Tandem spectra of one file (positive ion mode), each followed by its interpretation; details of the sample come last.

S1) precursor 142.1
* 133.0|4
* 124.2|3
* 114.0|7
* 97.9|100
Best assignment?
Tentative composition C6H12N3O+. This scan alone may not settle the call. Eluted at 15.1 min. CE 35.

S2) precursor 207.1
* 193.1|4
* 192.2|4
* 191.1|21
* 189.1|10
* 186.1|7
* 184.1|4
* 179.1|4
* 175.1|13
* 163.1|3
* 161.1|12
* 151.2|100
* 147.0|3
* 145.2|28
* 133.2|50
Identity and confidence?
Tentative composition C11H15N2O2+. Another ion of the same compound would help confirm this. Eluted at 15.1 min. CE 35.

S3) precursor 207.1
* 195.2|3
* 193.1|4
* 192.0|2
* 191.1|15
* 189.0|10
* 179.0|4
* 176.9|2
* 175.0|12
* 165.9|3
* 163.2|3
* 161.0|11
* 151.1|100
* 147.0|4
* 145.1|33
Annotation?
Tentative composition C11H15N2O2+. Another ion of the same compound would help confirm this. Eluted at 15.0 min. CE 35.

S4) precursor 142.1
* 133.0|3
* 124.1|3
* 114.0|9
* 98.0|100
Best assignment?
Tentative composition C6H12N3O+. This scan alone may not settle the call. Eluted at 15.1 min. CE 35.

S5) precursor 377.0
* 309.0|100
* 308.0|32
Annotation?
Likely inorganic or metal-containing ion. This scan alone may not settle the call. Confidence 0.78. Eluted at 15.9 min. CE 35.

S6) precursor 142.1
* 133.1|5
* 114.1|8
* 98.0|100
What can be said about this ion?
Tentative composition C6H12N3O+. This scan alone may not settle the call. Eluted at 15.2 min. CE 35.

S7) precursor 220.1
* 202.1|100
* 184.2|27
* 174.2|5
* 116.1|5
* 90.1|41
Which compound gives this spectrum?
The ion is C9H18NO5+. This scan alone may not settle the call. Confidence 0.96. Eluted at 15.3 min. CE 35.

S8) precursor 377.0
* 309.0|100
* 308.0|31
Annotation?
Likely inorganic or metal-containing ion. This scan alone may not settle the call. Confidence 0.78. Eluted at 15.1 min. CE 35.

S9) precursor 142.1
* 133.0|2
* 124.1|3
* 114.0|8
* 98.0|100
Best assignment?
The ion is C6H12N3O+. This scan alone may not settle the call. Eluted at 15.4 min. CE 35.

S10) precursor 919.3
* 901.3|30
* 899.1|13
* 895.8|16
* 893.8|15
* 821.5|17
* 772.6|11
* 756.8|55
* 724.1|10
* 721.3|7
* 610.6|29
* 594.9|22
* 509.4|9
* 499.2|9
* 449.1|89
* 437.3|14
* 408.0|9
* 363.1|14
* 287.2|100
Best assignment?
Tentative composition C39H51O25+. This scan alone may not settle the call. Eluted at 15.9 min. CE 35.

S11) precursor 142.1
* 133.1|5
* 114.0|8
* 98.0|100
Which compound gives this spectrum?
Tentative composition C6H12N3O+. This scan alone may not settle the call. Eluted at 15.2 min. CE 35.

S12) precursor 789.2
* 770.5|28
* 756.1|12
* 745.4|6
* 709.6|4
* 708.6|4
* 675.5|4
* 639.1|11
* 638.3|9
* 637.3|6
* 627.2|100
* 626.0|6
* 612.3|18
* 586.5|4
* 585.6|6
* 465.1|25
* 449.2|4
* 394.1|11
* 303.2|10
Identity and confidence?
Tentative composition C33H41O22+. Eluted at 15.7 min. CE 35.

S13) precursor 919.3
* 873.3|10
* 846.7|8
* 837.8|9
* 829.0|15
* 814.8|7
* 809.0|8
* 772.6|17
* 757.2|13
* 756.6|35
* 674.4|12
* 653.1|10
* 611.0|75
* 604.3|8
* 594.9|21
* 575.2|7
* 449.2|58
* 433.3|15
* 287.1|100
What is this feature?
Tentative composition C39H51O25+. This scan alone may not settle the call. Confidence 0.72. Eluted at 15.8 min. CE 35.
Candidates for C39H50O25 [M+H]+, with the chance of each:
  CC1OC(OCC2OC(Oc3c(-c4ccc(O)cc4)oc4cc(OC5OC(CO)C(O)C(O)C5O)cc(O)c4c3=O)C(O)C(OC3OC(CO)C(O)C(O)C3O)C2O)C(O)C(O)C1O, p=13%
  CC1OC(OCC2OC(OC3C(Oc4c(-c5ccc(O)c(O)c5)oc5cc(OC6OC(C)C(O)C(O)C6O)cc(O)c5c4=O)OC(CO)C(O)C3O)C(O)C(O)C2O)C(O)C(O)C1O, p=5%
  CC1OC(OCC2OC(Oc3c(-c4ccc(O)cc4)oc4cc(OC5OC(CO)C(O)C(O)C5O)cc(O)c4c3=O)C(O)C(O)C2OC2OC(CO)C(O)C(O)C2O)C(O)C(O)C1O, p=3%
  something else, p=79%

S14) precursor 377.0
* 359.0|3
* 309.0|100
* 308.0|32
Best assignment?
Likely inorganic or metal-containing ion. This scan alone may not settle the call. Confidence 0.78. Eluted at 15.9 min. CE 35.

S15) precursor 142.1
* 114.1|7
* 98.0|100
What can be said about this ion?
Tentative composition C6H12N3O+. This scan alone may not settle the call. The spectrum may be mixed. Eluted at 15.0 min. CE 35.

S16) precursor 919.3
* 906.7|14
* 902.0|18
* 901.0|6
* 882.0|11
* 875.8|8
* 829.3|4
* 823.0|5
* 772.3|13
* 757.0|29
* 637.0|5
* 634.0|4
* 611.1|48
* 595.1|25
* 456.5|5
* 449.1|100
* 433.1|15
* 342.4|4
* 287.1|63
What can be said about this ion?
Tentative composition C39H51O25+. This scan alone may not settle the call. Confidence 0.72. Eluted at 15.8 min. CE 35.
Candidates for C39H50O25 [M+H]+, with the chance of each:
  CC1OC(OCC2OC(Oc3c(-c4ccc(O)cc4)oc4cc(OC5OC(CO)C(O)C(O)C5O)cc(O)c4c3=O)C(O)C(OC3OC(CO)C(O)C(O)C3O)C2O)C(O)C(O)C1O, p=13%
  CC1OC(OCC2OC(OC3C(Oc4c(-c5ccc(O)c(O)c5)oc5cc(OC6OC(C)C(O)C(O)C6O)cc(O)c5c4=O)OC(CO)C(O)C3O)C(O)C(O)C2O)C(O)C(O)C1O, p=5%
  CC1OC(OCC2OC(Oc3c(-c4ccc(O)cc4)oc4cc(OC5OC(CO)C(O)C(O)C5O)cc(O)c4c3=O)C(O)C(O)C2OC2OC(CO)C(O)C(O)C2O)C(O)C(O)C1O, p=3%
  something else, p=79%

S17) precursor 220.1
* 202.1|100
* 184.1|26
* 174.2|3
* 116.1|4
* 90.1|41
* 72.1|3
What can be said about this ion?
Tentative composition C9H18NO5+. Eluted at 15.2 min. CE 35.

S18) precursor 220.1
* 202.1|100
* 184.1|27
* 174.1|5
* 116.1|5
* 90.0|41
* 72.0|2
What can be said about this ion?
The ion is C9H18NO5+. This scan alone may not settle the call. Eluted at 15.2 min. CE 35.

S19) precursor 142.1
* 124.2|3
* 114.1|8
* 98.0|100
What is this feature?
Tentative composition C6H12N3O+. This scan alone may not settle the call. The spectrum may be mixed. Eluted at 15.1 min. CE 35.

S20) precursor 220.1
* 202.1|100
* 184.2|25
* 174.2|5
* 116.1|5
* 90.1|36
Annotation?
The ion is C9H18NO5+. This scan alone may not settle the call. Eluted at 15.4 min. CE 35.

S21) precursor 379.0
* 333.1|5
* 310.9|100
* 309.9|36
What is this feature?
Likely inorganic or metal-containing ion. Confidence 0.65. Eluted at 15.1 min. CE 35.

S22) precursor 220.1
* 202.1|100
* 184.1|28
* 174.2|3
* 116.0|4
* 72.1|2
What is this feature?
The ion is C9H18NO5+. This scan alone may not settle the call. Eluted at 15.2 min. CE 35.

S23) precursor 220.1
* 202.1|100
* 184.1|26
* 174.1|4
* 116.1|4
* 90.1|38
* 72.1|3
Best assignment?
The ion is C9H18NO5+. This scan alone may not settle the call. Eluted at 15.3 min. CE 35.

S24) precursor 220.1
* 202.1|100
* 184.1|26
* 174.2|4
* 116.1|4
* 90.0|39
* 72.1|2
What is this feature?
The ion is C9H18NO5+. This scan alone may not settle the call. Confidence 0.96. Eluted at 15.3 min. CE 35.

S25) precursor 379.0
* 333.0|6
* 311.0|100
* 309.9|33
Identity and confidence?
Likely inorganic or metal-containing ion. Confidence 0.65. Eluted at 15.2 min. CE 35.

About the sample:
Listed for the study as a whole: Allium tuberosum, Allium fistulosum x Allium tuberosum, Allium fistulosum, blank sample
Mass spectrometer: LTQ-FT (Thermo Fisher Scientific)
Sample metadata: cultivar: Kinumidori; organism: Allium tuberosum; tissue: leaf
Project: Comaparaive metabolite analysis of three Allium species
